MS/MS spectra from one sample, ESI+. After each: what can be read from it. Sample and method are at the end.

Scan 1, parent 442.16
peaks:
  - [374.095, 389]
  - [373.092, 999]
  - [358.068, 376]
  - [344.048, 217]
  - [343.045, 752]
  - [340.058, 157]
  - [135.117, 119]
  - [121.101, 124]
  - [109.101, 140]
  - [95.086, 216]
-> Small ions: 109.101 C8H13+, 95.086 C7H11+. Formula: undetermined. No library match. tR 5.3 min.

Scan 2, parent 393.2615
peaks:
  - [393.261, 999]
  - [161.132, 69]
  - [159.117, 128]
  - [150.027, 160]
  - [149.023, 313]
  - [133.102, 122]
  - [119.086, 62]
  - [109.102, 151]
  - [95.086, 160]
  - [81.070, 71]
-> Small ions: 119.086 C9H11+, 109.102 C8H13+, 95.086 C7H11+, 81.070 C6H9+. Formula: undetermined. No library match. tR 5.3 min.

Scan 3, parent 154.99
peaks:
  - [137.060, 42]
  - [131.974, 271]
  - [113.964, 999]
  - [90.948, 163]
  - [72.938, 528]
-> Reads as inorganic or metal-containing ion. tR 5.3 min.

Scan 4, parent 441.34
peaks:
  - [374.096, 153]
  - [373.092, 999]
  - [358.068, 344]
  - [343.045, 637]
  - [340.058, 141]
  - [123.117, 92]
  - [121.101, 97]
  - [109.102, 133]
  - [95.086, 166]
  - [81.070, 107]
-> Small ions: 109.102 C8H13+, 95.086 C7H11+, 81.070 C6H9+. Formula: undetermined. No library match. tR 5.3 min.

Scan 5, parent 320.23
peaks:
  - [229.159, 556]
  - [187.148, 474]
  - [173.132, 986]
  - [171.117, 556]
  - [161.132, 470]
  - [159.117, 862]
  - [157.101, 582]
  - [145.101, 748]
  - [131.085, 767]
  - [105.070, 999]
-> The ion is C20H31O3+. What was isolated is the M+1 isotope of that ion. tR 5.4 min.

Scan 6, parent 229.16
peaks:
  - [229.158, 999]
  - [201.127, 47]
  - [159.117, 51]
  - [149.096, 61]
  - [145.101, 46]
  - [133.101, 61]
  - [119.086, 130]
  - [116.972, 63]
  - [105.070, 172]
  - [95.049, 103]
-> Small ions: 149.096 C10H13O+, 119.086 C9H11+, 105.070 C8H9+, 95.049 C6H7O+. Formula: undetermined. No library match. tR 5.4 min.

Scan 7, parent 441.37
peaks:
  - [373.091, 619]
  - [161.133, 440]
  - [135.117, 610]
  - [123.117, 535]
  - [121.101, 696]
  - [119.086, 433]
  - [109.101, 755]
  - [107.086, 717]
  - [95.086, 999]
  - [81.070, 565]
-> Small ions: 119.086 C9H11+, 109.101 C8H13+, 107.086 C8H11+, 95.086 C7H11+, 81.070 C6H9+. Formula: undetermined. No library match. tR 5.4 min.

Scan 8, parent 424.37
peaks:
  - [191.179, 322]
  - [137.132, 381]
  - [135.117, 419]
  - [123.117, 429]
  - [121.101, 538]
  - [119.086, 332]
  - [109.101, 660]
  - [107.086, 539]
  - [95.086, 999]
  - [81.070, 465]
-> Small ions: 137.132 C10H17+, 119.086 C9H11+, 109.101 C8H13+, 107.086 C8H11+, 95.086 C7H11+, 81.070 C6H9+. Formula: undetermined. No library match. tR 5.4 min.

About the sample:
Sample origin: Euphorbiaceae
MS platform: Q-Exactive Plus
Preparation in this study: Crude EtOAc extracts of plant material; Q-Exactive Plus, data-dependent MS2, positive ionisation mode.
Setting: New Caledonia
Extract: ethyl acetate
Method: Q-Exactive Plus, ddMS2, positive mode
Material: plant crude extract
Title: New Caledonian Euphorbiaceae part1
